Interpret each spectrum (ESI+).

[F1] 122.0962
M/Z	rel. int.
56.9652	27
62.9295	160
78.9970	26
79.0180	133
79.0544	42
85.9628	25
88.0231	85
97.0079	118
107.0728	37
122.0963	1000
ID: Ion C8H12N+, likely [M+H]+ of C8H11N; structure open. Retention time: 66 s.

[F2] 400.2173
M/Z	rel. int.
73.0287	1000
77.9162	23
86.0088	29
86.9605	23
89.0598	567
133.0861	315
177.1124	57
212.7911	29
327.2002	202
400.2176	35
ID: Best ion formula, uncertain: C16H34NO10+. (p = 0.65). Retention time: 124 s.
Fragment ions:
  400.2176 C16H34NO10+ (precursor)
  327.2002 C14H31O8+
  177.1124 C8H17O4+
  133.0861 C6H13O3+
  89.0598 C4H9O2+
  73.0287 C3H5O2+
Ranked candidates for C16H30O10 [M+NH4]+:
  O=C(O)CCOCCOCCOCCOCCOCCOCCC(=O)O 0.22
  O=COCCOCCOCCOCCOCCOCCOCCOC=O (in silico) 0.03
  not listed 0.75

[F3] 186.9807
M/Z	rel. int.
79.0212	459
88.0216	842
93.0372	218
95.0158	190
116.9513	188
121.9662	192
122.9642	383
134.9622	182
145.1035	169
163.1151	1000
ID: Mass differences fit CH2O2 + H2O to 122.9642. Retention time: 125 s.

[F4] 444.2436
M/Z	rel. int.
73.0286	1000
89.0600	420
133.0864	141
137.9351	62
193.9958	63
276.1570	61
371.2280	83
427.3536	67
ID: Ion C18H38NO11+, likely [M+NH4]+ of C18H34O11; structure open. Likely class: Carboxylic acids and derivatives. (p = 0.80). Retention time: 125 s.
Fragment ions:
  371.2280 C16H35O9+
  133.0864 C6H13O3+
  89.0600 C4H9O2+
  73.0286 C3H5O2+
Ranked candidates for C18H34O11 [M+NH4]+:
  O=C(O)CCOCCOCCOCCOCCOCCOCCOCCC(=O)O 0.15
  O=COCCOCCOCCOCCOCCOCCOCCOCCOC=O (in silico) 0.14
  not listed 0.71

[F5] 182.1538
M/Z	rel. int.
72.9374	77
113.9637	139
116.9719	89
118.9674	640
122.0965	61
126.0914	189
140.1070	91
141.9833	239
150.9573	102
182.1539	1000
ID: Likely inorganic or metal-containing ion. (p = 0.80). Retention time: 127 s.

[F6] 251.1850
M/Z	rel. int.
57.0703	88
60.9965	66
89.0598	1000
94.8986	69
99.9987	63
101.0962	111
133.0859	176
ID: Likely Tetraethyleneglycol monobutyl ether, CCCCOCCOCCOCCOCCO or a close isomer (C12H26O5, [M+H]+). Likely class: Organooxygen compounds. (p = 0.80). Retention time: 128 s.
Fragment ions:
  133.0859 C6H13O3+
  101.0962 C6H13O+
  89.0598 C4H9O2+
  57.0703 C4H9+
Ranked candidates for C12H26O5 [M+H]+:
  Tetraethyleneglycol monobutyl ether, CCCCOCCOCCOCCOCCO 0.40
  not listed 0.60

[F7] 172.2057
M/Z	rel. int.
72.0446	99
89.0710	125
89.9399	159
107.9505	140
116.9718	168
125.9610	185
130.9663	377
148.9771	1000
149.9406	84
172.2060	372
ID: Best ion formula, uncertain: C11H26N+. Some main peaks are unassigned, so the spectrum may be mixed. Retention time: 129 s.

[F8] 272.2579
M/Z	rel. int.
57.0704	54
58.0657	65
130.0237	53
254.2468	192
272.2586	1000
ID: Ion C16H34NO2+, likely [M+H]+ of C16H33NO2; structure open. (p = 0.77). Retention time: 135 s.
Fragment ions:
  272.2586 C16H34NO2+ (precursor)
  254.2468 C16H32NO+
  58.0657 C3H8N+
  57.0704 C4H9+
Ranked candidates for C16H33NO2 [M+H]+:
  3-dehydrohexadecasphinganine, CCCCCCCCCCCCCC(=O)C(N)CO 0.19
  N-dodecyl-3-hydroxybutanamide, CCCCCCCCCCCCNC(=O)CC(C)O 0.11
  CCCCCCCCCC(O)CC(=O)NCC(C)C (in silico) 0.10
  not listed 0.60

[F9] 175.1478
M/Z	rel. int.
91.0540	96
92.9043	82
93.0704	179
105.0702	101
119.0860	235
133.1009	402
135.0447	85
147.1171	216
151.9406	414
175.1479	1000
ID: Ion formula C13H19+; adduct and structure open. (p = 1.00). Retention time: 139 s.
Fragment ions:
  175.1479 C13H19+ (precursor)
  147.1171 C11H15+
  133.1009 C10H13+
  119.0860 C9H11+
  105.0702 C8H9+
  93.0704 C7H9+
  91.0540 C7H7+

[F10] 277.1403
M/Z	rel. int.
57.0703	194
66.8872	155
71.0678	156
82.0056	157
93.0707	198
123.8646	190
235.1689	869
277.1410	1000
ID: Ion formula C14H22NaO4+; adduct and structure open. This ion alone may not settle the call. Retention time: 141 s.

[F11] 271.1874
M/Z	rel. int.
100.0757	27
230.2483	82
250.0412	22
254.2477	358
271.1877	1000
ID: Ion formula C13H28NaO4+; adduct and structure open. This ion alone may not settle the call. Retention time: 141 s.

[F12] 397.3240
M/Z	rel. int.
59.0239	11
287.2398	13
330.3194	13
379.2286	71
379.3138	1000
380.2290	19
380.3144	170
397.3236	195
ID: Mass differences fit H2O to 379.3138. Candidate ion formulas, none certain: C23H45N2OS+ (62% of fragment height). Retention time: 142 s.

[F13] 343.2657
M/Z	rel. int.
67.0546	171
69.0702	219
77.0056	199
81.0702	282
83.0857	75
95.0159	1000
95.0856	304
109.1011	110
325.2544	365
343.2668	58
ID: Best ion formula, uncertain: C20H39O2S+. (p = 0.62). Retention time: 142 s.
Fragment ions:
  343.2668 C20H39O2S+ (precursor)
  109.1011 C8H13+
  95.0856 C7H11+
  95.0159 C2H7O2S+
  83.0857 C6H11+
  81.0702 C6H9+
  77.0056 C2H5OS+
  69.0702 C5H9+
  67.0546 C5H7+
Ranked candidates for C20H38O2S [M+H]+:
  CCCCCC=CCC=CCCCCCCCCS(=O)CCO (in silico) 0.16
  not listed 0.84

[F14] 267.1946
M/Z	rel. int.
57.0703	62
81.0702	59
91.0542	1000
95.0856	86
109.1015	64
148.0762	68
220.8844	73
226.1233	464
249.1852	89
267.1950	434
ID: Best ion formula, uncertain: C16H27O3+. This scan alone may not settle the call. (p = 0.85). Retention time: 143 s.
Fragment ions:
  267.1950 C16H27O3+ (precursor)
  249.1852 C16H25O2+
  109.1015 C8H13+
  95.0856 C7H11+
  91.0542 C7H7+
  81.0702 C6H9+
  57.0703 C4H9+

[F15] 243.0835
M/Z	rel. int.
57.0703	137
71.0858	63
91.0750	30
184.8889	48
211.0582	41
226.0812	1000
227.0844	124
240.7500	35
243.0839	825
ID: Best ion formula, uncertain: C15H15OS+. This scan alone may not settle the call. (p = 0.82). Retention time: 144 s.
Fragment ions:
  243.0839 C15H15OS+ (precursor)
  226.0812 C15H14S+•
  211.0582 C14H11S+
  57.0703 C4H9+
Ranked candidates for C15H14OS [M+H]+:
  2-ethyl-8-methyldibenzothiophene 5-oxide, CCc1ccc2c(c1)-c1cc(C)ccc1S2=O 0.11
  9,9-dimethylthioxanthene 10-oxide, CC1(C)c2ccccc2S(=O)c2ccccc21 0.08
  3-ethyl-7-methyldibenzothiophene 5-oxide, CCc1ccc2c(c1)S(=O)c1cc(C)ccc1-2 0.03
  not listed 0.78

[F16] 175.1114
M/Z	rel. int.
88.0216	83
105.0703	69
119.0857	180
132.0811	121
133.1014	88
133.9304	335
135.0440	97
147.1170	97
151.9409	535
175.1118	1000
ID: Best ion formula, uncertain: C12H15O+. This spectrum alone may not be enough to confirm it. Retention time: 145 s.

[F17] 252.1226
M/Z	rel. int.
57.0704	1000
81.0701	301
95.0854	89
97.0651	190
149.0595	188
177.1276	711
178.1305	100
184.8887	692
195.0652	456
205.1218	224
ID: Best ion formula, uncertain: C13H18NO4+. (p = 0.73). Retention time: 147 s.
Fragment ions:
  195.0652 C10H11O4+
  177.1276 C12H17O+
  149.0595 C9H9O2+
  97.0651 C6H9O+
  95.0854 C7H11+
  81.0701 C6H9+
  57.0704 C4H9+

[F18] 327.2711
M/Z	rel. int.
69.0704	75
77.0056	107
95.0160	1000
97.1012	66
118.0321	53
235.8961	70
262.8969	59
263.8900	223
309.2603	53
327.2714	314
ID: No annotation. Retention time: 148 s.

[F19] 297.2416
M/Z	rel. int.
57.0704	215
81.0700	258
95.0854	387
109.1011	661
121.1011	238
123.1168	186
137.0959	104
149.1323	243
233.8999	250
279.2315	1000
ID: A weak lead: FA 18:2;O, C18H32O3, [M+H]+. (p = 0.53). Retention time: 151 s.
Fragment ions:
  279.2315 C18H31O2+
  149.1323 C11H17+
  137.0959 C9H13O+
  123.1168 C9H15+
  121.1011 C9H13+
  109.1011 C8H13+
  95.0854 C7H11+
  81.0700 C6H9+
  57.0704 C4H9+

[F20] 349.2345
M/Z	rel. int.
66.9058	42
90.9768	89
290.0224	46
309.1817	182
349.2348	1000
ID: Best ion formula, uncertain: C19H34NaO4+. This ion alone may not settle the call. Retention time: 151 s.

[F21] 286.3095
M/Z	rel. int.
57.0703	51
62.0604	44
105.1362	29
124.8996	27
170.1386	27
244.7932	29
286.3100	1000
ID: Best ion formula, uncertain: C18H40NO+. Retention time: 153 s.

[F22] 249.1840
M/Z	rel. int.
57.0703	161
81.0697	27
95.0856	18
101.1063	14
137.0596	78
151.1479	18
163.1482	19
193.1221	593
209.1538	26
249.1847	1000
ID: Likely 3',5'-Bis(tert-butyl)-4'-hydroxyacetophenone, CC(=O)c1cc(C(C)(C)C)c(O)c(C(C)(C)C)c1 or a close isomer (C16H24O2, [M+H]+). (p = 0.71). Retention time: 153 s.
Fragment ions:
  249.1847 C16H25O2+ (precursor)
  209.1538 C13H21O2+
  193.1221 C12H17O2+
  137.0596 C8H9O2+
  81.0697 C6H9+
  57.0703 C4H9+
Ranked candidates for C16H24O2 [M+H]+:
  3',5'-Bis(tert-butyl)-4'-hydroxyacetophenone, CC(=O)c1cc(C(C)(C)C)c(O)c(C(C)(C)C)c1 0.47
  1-(3,5-ditert-butyl-2-hydroxyphenyl)ethanone, CC(=O)c1cc(C(C)(C)C)cc(C(C)(C)C)c1O 0.03
  7-tert-butyl-2,2,8-trimethyl-3,4-dihydrochromen-6-ol, Cc1c2c(cc(O)c1C(C)(C)C)CCC(C)(C)O2 0.03
  not listed 0.47

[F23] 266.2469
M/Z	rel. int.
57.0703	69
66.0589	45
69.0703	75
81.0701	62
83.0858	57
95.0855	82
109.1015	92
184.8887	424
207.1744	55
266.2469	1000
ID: Best ion formula, uncertain: C17H32NO+. This scan alone may not settle the call. (p = 0.90). Retention time: 154 s.
Fragment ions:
  266.2469 C17H32NO+ (precursor)
  207.1744 C14H23O+
  109.1015 C8H13+
  95.0855 C7H11+
  83.0858 C6H11+
  81.0701 C6H9+
  69.0703 C5H9+
  57.0703 C4H9+

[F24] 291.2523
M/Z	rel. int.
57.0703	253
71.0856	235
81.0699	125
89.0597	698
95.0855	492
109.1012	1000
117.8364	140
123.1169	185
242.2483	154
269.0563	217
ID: Best ion formula, uncertain: C16H35O4+. (p = 0.64). Retention time: 155 s.
Fragment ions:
  123.1169 C9H15+
  109.1012 C8H13+
  95.0855 C7H11+
  81.0699 C6H9+
  71.0856 C5H11+
  57.0703 C4H9+
Ranked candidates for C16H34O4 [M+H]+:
  2-[2-(2-decoxyethoxy)ethoxy]ethanol, CCCCCCCCCCOCCOCCOCCO 0.09
  1-[2-(2-hydroxyethoxy)ethoxy]dodecan-2-ol, CCCCCCCCCCC(O)COCCOCCO 0.04
  not listed 0.87

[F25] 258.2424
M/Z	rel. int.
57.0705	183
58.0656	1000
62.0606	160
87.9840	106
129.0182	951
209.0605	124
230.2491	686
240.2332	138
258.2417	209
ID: Mass differences fit H2O to 240.2332, CO to 230.2491. Retention time: 155 s.

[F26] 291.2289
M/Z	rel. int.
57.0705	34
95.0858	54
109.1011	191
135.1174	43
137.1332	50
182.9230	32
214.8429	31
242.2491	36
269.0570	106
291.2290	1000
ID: Ion C17H32NaO2+, likely [M+Na]+ of C17H32O2; structure open. This ion alone may not settle the call. (p = 0.80). Retention time: 155 s.
Fragment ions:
  291.2290 C17H32NaO2+ (precursor)
  137.1332 C10H17+
  135.1174 C10H15+
  109.1011 C8H13+
  95.0858 C7H11+
  57.0705 C4H9+

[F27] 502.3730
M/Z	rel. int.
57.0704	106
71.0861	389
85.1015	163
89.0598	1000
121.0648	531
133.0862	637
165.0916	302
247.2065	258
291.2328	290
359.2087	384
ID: [M+NH4]+ of C27H48O7; a weak lead is CCCCCCCCCc1ccc(OCCOCCOCCOCCOCCOCCO)cc1 or something close to it. Likely class: Phenol ethers. (p = 0.52). Retention time: 159 s.
Fragment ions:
  247.2065 C17H27O+
  165.0916 C10H13O2+
  121.0648 C8H9O+
  85.1015 C6H13+
  71.0861 C5H11+
  57.0704 C4H9+
Ranked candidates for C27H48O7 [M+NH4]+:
  CCCCCCCCCc1ccc(OCCOCCOCCOCCOCCOCCO)cc1 0.41
  CCCCCCC(C)(C)c1ccc(OCCOCCOCCOCCOCCOCCO)cc1 0.15
  CCCCCCCCCc1ccccc1OCCOCCOCCOCCOCCOCCO 0.05
  not listed 0.39

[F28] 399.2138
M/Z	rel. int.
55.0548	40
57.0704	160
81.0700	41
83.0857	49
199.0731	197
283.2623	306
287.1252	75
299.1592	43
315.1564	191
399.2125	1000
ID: Ion C22H32NaO5+, likely [M+Na]+ of C22H32O5; structure open. (p = 0.71). Retention time: 161 s.
Fragment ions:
  399.2125 C22H32NaO5+ (precursor)
  315.1564 C17H24NaO4+
  287.1252 C15H20NaO4+
  199.0731 C11H12NaO2+
  83.0857 C6H11+
  81.0700 C6H9+
  57.0704 C4H9+
  55.0548 C4H7+

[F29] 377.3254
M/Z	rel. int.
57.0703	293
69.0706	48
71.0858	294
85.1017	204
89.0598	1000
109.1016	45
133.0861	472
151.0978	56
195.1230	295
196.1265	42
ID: [M+H]+ of C21H44O5; a weak lead is 2-[2-[2-(2-tridecoxyethoxy)ethoxy]ethoxy]ethanol, CCCCCCCCCCCCCOCCOCCOCCOCCO or something close to it. Likely class: Organooxygen compounds. (p = 0.52). Retention time: 164 s.
Fragment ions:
  195.1230 C8H19O5+
  109.1016 C8H13+
  85.1017 C6H13+
  71.0858 C5H11+
  69.0706 C5H9+
  57.0703 C4H9+
Ranked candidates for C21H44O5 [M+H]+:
  2-[2-[2-(2-tridecoxyethoxy)ethoxy]ethoxy]ethanol, CCCCCCCCCCCCCOCCOCCOCCOCCO 0.35
  not listed 0.65

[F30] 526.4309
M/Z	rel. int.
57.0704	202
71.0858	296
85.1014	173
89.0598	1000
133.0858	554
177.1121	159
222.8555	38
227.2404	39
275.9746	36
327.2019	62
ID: Likely CCCCCCCCCCCCCOCCOCCOCCOCCOCCOCCOCCO or a close isomer (C27H56O8, [M+NH4]+). (p = 0.70). Retention time: 164 s.
Fragment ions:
  327.2019 C14H31O8+
  85.1014 C6H13+
  71.0858 C5H11+
  57.0704 C4H9+
Ranked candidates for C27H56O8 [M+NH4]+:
  CCCCCCCCCCCCCOCCOCCOCCOCCOCCOCCOCCO 0.70
  CC(C)CCCCCCCCCCOCCOCCOCCOCCOCCOCCOCCO 0.04
  not listed 0.26

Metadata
Acquired on: Q Exactive
Study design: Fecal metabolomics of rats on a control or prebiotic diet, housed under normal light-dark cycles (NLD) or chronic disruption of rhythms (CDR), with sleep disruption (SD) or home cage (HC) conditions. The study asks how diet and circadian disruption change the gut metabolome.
Sample: run type: blank
Data set: ONR Primary - Rat - fecal
